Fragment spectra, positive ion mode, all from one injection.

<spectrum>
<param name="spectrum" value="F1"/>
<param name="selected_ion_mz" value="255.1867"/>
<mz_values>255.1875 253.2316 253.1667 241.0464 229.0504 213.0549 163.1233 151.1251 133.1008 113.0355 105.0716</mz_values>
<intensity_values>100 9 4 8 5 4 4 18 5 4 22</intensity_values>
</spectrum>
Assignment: Ion C17H23N2+, likely [M+H]+ of C17H22N2; structure open. Observed at 4.3 min.

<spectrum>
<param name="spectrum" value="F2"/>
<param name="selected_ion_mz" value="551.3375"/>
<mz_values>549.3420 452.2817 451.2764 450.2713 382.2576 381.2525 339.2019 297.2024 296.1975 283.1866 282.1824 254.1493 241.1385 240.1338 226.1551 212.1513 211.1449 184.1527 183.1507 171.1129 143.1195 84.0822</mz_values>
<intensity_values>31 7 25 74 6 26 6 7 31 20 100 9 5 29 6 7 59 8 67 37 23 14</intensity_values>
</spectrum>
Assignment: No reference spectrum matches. No formula scored well. Fragments with one fitting formula: 143.1195 C7H15N2O+, 84.0822 C5H10N+. Observed at 4.8 min.

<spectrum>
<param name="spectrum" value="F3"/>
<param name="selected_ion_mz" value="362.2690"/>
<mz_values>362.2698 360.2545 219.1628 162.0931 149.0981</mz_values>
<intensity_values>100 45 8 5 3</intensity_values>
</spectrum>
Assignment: Best ion formula, uncertain: C22H36NO3+. Observed at 5.1 min.

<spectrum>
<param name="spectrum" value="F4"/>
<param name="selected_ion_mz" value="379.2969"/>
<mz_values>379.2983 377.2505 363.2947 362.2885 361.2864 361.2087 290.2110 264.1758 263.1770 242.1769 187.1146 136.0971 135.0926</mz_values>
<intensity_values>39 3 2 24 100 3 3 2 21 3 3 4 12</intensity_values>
<annotation>"C22H39N2O3+ (precursor)" "" "" "" "C22H37N2O2+ (H2O lost)" "" "" "" "C15H23N2O2+" "" "" "" "C8H11N2+"</annotation>
</spectrum>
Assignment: Best ion formula, uncertain: C22H39N2O3+. Confidence 0.87. Observed at 5.1 min.

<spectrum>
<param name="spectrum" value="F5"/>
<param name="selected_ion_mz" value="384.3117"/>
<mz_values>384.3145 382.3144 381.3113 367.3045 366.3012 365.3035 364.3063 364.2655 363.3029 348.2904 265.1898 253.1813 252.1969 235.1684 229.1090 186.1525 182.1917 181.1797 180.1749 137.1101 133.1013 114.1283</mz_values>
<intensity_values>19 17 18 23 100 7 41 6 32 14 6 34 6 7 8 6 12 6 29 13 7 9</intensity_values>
<annotation>"C22H42NO4+ (precursor)" "" "" "" "C22H40NO3+ (H2O lost)" "" "" "" "" "C22H38NO2+ (2 H2O lost)" "" "C15H25O3+" "C15H26NO2+" "" "" "" "C12H24N+" "" "C12H22N+" "" "C10H13+" "C7H16N+"</annotation>
</spectrum>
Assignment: Best ion formula, uncertain: C22H42NO4+. Confidence 0.67. Observed at 5.3 min.

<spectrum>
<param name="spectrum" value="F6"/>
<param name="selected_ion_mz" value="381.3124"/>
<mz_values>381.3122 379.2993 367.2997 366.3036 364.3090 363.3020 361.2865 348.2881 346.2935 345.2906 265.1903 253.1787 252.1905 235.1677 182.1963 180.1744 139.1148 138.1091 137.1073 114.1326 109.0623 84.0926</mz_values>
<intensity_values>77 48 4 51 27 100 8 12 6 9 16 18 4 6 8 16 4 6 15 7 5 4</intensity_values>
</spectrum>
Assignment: Best ion formula, uncertain: C22H41N2O3+. Observed at 5.3 min.

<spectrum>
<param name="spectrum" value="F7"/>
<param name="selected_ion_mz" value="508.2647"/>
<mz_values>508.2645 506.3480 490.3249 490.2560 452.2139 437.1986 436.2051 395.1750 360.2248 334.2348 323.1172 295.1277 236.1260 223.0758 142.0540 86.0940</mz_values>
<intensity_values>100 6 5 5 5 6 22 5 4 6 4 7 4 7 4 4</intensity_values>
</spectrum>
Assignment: The ion is C23H39N3NaO8+. This ion alone may not settle the call. Observed at 5.3 min.

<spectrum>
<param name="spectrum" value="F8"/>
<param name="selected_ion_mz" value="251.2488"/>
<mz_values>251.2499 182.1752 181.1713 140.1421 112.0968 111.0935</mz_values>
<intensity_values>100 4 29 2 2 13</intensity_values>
<annotation>"C16H31N2+ (precursor)" "" "C11H21N2+ (C5H10 lost)" "" "" "C6H11N2+"</annotation>
</spectrum>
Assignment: Ion C16H31N2+, likely [M+H]+ of C16H30N2; structure open. Confidence 0.73. Observed at 5.3 min.

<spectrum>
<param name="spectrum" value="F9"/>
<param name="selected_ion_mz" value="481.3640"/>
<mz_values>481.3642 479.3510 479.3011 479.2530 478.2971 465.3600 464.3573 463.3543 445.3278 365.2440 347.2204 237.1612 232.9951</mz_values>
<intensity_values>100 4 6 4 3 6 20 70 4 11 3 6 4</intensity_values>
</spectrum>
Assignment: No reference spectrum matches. Tentative formulas, best first: C27H49N2O5+ 0.76. If right, neutral C27H48N2O5, [M+H]+. If C27H49N2O5+: fragment formulas: 463.3543 C27H47N2O4+, 365.2440 C20H33N2O4+, 237.1612 C13H21N2O2+. Neutral losses: H2O to 463.3543. Observed at 5.4 min.

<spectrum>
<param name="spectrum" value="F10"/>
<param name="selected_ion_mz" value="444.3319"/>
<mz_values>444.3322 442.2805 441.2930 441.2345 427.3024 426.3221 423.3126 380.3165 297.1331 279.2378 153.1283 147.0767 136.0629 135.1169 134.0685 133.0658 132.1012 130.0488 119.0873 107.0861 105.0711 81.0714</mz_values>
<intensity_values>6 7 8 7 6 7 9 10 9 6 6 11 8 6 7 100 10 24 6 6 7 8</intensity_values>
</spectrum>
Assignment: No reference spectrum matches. Tentative formulas, best first: C20H42N7O4+ 0.29. Fragments with one fitting formula: 147.0767 C5H11N2O3+, 119.0873 C9H11+, 107.0861 C8H11+, 105.0711 C8H9+, 81.0714 C6H9+. Observed at 5.4 min.

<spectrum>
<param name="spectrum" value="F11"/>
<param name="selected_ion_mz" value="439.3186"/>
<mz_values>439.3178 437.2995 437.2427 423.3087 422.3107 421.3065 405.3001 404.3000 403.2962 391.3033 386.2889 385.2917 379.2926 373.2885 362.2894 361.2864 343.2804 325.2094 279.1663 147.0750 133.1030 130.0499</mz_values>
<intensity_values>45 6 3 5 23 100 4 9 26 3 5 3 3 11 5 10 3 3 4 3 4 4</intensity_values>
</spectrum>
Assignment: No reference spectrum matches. Tentative formulas, best first: C24H43N2O5+ 0.88. If right, neutral C24H42N2O5, [M+H]+. If C24H43N2O5+: peaks explained: 421.3065 C24H41N2O4+, 403.2962 C24H39N2O3+, 373.2885 C23H37N2O2+, 361.2864 C22H37N2O2+, 133.1030 C10H13+, 130.0499 C5H8NO3+. Observed at 5.5 min.

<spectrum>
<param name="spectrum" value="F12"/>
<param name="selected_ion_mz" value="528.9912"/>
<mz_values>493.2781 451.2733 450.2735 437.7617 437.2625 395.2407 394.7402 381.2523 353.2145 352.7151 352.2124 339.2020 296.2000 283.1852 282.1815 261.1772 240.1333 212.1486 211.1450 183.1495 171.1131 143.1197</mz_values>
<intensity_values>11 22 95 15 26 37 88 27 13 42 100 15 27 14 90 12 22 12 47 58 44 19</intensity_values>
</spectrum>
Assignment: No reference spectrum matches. No formula scored well. Fragments with one fitting formula: 143.1197 C7H15N2O+. Observed at 5.5 min.

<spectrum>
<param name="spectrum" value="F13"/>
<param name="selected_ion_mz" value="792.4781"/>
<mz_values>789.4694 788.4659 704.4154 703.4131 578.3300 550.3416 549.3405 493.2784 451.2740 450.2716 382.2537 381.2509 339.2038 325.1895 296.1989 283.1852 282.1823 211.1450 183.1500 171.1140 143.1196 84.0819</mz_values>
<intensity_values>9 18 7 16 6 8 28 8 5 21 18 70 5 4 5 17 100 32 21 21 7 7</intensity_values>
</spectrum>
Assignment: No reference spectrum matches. No formula scored well. Fragments with one fitting formula: 143.1196 C7H15N2O+, 84.0819 C5H10N+. Observed at 5.6 min.

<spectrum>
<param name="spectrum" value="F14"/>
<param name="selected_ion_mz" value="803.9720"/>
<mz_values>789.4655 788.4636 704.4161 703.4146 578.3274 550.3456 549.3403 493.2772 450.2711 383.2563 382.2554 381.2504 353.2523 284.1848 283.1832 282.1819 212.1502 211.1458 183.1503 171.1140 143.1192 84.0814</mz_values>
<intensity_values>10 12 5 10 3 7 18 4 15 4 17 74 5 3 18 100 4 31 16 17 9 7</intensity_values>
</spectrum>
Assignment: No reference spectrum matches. No formula scored well. Fragments with one fitting formula: 143.1192 C7H15N2O+, 84.0814 C5H10N+. Observed at 5.6 min.

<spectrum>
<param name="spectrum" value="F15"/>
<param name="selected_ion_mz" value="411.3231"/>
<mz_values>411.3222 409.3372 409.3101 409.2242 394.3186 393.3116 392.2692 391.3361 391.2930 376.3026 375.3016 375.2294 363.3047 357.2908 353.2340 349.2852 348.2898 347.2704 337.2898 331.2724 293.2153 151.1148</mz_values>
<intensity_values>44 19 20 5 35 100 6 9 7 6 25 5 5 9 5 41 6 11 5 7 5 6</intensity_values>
<annotation>"C23H43N2O4+ (precursor)" "" "" "" "" "C23H41N2O3+ (H2O lost)" "" "" "" "" "C23H39N2O2+ (2 H2O lost)" "" "C22H39N2O2+ (CH4O2 lost)" "C23H37N2O+ (3 H2O lost)" "" "C21H37N2O2+ (C2H6O2 lost)" "C22H38NO2+ (CH5NO2 lost)" "C21H35N2O2+ (C2H8O2 lost)" "" "" "" ""</annotation>
</spectrum>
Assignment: Best ion formula, uncertain: C23H43N2O4+. Confidence 0.60. Observed at 5.6 min.

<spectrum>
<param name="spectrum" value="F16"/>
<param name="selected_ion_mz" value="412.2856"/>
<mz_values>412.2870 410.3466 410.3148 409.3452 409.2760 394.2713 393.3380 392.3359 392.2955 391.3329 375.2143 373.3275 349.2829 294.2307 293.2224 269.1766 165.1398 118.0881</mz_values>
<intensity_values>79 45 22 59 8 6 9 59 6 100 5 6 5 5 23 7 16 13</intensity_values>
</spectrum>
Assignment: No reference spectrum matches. No formula scored well. Fragments with one fitting formula: 165.1398 C10H17N2+, 118.0881 C5H12NO2+. Observed at 5.7 min.

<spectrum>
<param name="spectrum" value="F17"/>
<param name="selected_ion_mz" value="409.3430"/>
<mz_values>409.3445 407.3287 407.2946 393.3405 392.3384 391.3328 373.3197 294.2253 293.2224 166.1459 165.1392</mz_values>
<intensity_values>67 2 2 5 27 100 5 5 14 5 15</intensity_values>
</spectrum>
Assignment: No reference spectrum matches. Tentative formulas, best first: C24H45N2O3+ 0.96. If right, neutral C24H44N2O3, [M+H]+. If C24H45N2O3+: main product ions: 391.3328 C24H43N2O2+, 293.2224 C17H29N2O2+, 165.1392 C10H17N2+. Neutral losses: H2O to 391.3328. Observed at 5.7 min.

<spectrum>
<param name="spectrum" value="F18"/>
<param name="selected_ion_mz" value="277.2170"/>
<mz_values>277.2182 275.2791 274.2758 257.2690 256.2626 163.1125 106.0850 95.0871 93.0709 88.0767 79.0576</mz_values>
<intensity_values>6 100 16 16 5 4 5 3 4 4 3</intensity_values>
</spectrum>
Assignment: Best ion formula, uncertain: C18H29O2+. The call may need more than this one scan. Much of the strong signal is not assigned to this ion. Observed at 5.7 min.

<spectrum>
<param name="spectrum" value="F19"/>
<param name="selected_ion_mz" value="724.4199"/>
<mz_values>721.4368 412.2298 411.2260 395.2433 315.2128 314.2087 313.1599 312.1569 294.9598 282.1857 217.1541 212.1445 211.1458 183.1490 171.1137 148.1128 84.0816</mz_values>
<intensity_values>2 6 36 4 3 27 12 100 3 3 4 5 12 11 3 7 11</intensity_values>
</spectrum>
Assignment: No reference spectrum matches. No formula scored well. Fragments with one fitting formula: 148.1128 C10H14N+, 84.0816 C5H10N+. Observed at 5.8 min.

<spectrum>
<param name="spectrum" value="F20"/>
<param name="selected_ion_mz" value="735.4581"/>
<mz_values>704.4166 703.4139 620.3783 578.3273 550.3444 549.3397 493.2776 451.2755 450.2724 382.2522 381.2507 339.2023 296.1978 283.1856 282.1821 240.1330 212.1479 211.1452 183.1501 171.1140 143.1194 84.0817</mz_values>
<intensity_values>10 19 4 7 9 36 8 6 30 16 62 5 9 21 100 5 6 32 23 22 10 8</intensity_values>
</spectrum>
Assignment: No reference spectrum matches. No formula scored well. Neutral losses: CH5N to 704.4166. Fragments with one fitting formula: 143.1194 C7H15N2O+, 84.0817 C5H10N+. Observed at 5.8 min.

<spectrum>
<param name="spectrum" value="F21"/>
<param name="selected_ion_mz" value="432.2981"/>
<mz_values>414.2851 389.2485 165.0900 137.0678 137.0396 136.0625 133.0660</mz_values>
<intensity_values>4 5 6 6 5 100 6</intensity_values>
<annotation>"" "" "" "" "" "C5H6N5+" "C9H9O+"</annotation>
</spectrum>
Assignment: Ion C23H38N5O3+, likely [M+H]+ of C23H37N5O3; structure open. Confidence 0.90. Observed at 5.9 min.
Candidates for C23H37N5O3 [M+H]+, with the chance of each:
- O=C(O)CCCCCCCCCCCCCCCCC(=O)Nc1ncnc2nc[nH]c12 (in silico) 15%
- other 85%

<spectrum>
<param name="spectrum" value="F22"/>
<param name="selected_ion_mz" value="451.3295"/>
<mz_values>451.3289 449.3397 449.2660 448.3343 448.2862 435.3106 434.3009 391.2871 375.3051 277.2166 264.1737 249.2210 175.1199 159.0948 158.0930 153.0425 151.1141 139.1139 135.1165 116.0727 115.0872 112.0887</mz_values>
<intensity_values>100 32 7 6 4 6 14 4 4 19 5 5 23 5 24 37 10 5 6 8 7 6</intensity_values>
<annotation>"C24H43N4O4+ (precursor)" "" "" "" "" "C24H41N3O4+•" "" "" "C23H39N2O2+ (CH4N2O2 lost)" "" "" "C15H27N3+•" "C6H15N4O2+" "" "C6H12N3O2+" "C5H5N4O2+" "" "" "" "" "C5H11N2O+" ""</annotation>
</spectrum>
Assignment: Best ion formula, uncertain: C24H43N4O4+. Class: Carboxylic acids and derivatives. Confidence 0.55. Observed at 5.9 min.

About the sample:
Source given for the study: food metagenome
MS platform: maXis
Preparation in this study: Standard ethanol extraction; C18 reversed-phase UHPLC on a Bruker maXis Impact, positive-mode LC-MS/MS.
Sample metadata: method: C18 RP-UHPLC, positive mode, maXis Impact; material: Truffle & Salt; extract: ethanol
Project: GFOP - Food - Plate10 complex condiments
Tags: Global FoodOmics, GFOP, food, complex, condiment, metabolome
